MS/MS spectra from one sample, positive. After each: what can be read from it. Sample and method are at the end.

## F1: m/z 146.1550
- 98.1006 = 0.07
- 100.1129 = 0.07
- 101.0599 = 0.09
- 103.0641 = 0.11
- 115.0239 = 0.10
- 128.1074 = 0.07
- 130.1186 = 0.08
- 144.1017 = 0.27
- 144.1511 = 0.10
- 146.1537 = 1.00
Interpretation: Precursor loses C2H6O to 100.1129. Fragments with one fitting formula: 100.1129 C6H14N+. It comes off at 19 s.

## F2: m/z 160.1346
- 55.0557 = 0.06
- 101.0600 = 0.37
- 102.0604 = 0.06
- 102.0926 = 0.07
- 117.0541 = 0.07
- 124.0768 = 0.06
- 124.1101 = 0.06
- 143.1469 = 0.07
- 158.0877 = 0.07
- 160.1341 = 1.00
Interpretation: Fragments with one fitting formula: 102.0926 C5H12NO+. It comes off at 18 s.

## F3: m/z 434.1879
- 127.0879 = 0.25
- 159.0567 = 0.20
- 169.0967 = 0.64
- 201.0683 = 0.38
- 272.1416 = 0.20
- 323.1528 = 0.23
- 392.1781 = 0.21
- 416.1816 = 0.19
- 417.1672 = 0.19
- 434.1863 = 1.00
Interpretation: Likely formula C17H31N5O4S2 ([M+H]+, ion C17H32N5O4S2+). A better scan would help confirm this. (p = 0.81). It comes off at 27 s.
Fragment ions: 127.0879: C6H11N2O+ | 169.0967: C8H13N2O2+ | 201.0683: C8H13N2O2S+ | 323.1528: C15H23N4O2S+ loss of C2H9NO2S | 392.1781: C15H30N5O3S2+ loss of C2H2O | 416.1816: C17H30N5O3S2+ loss of H2O | 434.1863: C17H32N5O4S2+ (precursor)

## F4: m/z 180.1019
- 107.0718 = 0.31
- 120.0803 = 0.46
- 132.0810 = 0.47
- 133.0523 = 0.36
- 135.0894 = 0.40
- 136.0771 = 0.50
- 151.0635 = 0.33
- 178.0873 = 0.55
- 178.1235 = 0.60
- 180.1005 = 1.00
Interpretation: Likely formula C10H13NO2 ([M+H]+, ion C10H14NO2+). It comes off at 29 s.

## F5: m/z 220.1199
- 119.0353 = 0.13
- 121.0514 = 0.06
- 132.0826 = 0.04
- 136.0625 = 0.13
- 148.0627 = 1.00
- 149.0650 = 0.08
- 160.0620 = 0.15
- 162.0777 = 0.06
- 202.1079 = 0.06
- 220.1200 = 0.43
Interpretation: Tentatively Zeatin, CC(=CCNc1nc[nH]c2ncnc1-2)CO (C10H13N5O, [M+H]+). (p = 0.56). It comes off at 24 s.
Candidates for C10H13N5O [M+H]+, with the chance of each: Zeatin, CC(=CCNc1nc[nH]c2ncnc1-2)CO: 0.56 | 3-ethyl-1-(7H-purin-6-yl)azetidin-3-ol, CCC1(O)CN(c2ncnc3nc[nH]c23)C1: 0.09 | other: 0.35
Fragment ions: 119.0353: C5H3N4+ loss of C5H11NO | 121.0514: C5H5N4+ loss of C5H9NO | 136.0625: C5H6N5+ loss of C5H8O | 148.0627: C6H6N5+ loss of C4H8O | 160.0620: C7H6N5+ loss of C3H8O | 162.0777: C7H8N5+ loss of C3H6O | 202.1079: C10H12N5+ loss of H2O | 220.1200: C10H14N5O+ (precursor)

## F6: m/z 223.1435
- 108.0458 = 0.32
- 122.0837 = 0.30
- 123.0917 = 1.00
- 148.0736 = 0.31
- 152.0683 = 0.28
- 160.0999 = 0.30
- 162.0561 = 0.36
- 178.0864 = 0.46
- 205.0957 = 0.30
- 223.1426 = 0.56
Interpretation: Ion formula probably C12H19N2O2+. A better scan would help confirm this. It comes off at 30 s.

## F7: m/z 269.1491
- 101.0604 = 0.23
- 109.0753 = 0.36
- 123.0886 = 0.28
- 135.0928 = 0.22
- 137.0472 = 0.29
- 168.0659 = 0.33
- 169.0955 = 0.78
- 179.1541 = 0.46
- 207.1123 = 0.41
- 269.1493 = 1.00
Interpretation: Likely formula C13H20N2O4 ([M+H]+, ion C13H21N2O4+). A better scan would help confirm this. (p = 0.74). It comes off at 33 s.
Fragment ions: 101.0604: C5H9O2+ loss of C8H12N2O2 | 109.0753: C6H9N2+ loss of C7H12O4 | 135.0928: C8H11N2+ loss of C5H10O4 | 137.0472: C7H7NO2+• | 168.0659: C8H10NO3+ loss of C5H11NO | 179.1541: C11H19N2+ loss of C2H2O4 | 207.1123: C11H15N2O2+ loss of C2H6O2 | 269.1493: C13H21N2O4+ (precursor)

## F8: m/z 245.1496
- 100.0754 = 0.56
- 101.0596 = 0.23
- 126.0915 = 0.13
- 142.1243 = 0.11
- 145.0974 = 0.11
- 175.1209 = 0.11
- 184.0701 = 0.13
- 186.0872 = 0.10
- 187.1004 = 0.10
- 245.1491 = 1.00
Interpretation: Formula candidates: C11H21N2O4+ (score 0.25, explains 55%). It comes off at 32 s.

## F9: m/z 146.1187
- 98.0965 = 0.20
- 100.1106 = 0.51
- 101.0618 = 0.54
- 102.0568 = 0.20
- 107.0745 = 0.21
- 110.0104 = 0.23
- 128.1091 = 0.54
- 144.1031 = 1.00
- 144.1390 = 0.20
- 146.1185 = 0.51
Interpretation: Precursor loses H2O to 128.1091, C2H7N to 101.0618. Fragments with one fitting formula: 144.1031 C7H14NO2+, 98.0965 C6H12N+. It comes off at 20 s.

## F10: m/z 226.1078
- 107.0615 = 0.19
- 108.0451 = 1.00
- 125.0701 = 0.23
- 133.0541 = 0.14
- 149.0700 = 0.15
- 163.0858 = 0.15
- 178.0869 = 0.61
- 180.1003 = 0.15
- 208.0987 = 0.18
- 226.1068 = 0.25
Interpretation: Ion formula probably C11H16NO4+. It comes off at 25 s.

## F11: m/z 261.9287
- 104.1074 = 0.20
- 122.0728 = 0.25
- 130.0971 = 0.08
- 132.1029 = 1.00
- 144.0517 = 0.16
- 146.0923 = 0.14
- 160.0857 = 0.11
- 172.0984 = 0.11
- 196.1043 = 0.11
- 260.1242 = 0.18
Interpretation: Unassigned. It comes off at 18 s.

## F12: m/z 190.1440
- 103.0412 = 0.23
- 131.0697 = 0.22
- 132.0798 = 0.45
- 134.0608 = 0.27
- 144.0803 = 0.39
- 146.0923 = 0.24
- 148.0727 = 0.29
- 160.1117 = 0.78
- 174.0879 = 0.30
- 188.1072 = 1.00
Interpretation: Ion formula probably C9H20NO3+. A better scan would help confirm this. Much of the strong signal is not assigned to this ion. It comes off at 25 s.

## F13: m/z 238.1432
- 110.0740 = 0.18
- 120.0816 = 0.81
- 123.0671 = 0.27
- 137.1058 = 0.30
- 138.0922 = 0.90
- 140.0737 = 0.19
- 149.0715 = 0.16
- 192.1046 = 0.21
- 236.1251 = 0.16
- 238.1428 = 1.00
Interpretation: Ion formula probably C13H20NO3+. It comes off at 33 s.

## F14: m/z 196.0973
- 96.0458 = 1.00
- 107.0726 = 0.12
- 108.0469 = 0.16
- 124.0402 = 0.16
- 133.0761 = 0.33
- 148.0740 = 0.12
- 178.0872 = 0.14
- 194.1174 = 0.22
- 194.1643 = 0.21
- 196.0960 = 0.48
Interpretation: The ion is C10H14NO3+. A better scan would help confirm this. It comes off at 23 s.

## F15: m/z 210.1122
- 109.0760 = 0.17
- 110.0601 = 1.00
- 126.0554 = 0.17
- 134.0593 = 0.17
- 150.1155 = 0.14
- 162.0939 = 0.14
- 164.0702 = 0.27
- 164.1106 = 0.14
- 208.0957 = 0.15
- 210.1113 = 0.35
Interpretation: Likely formula C11H15NO3 ([M+H]+, ion C11H16NO3+). (p = 0.84). It comes off at 30 s.
Fragment ions: 110.0601: C6H8NO+ loss of C5H8O2 | 126.0554: C6H8NO2+ loss of C5H8O | 134.0593: C8H8NO+ loss of C3H8O2 | 164.0702: C9H10NO2+ loss of C2H6O | 210.1113: C11H16NO3+ (precursor)

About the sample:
Species: Homo sapiens
MS platform: maXis
Sample: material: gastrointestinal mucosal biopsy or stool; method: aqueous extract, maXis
Data set: Human dataset
MassIVE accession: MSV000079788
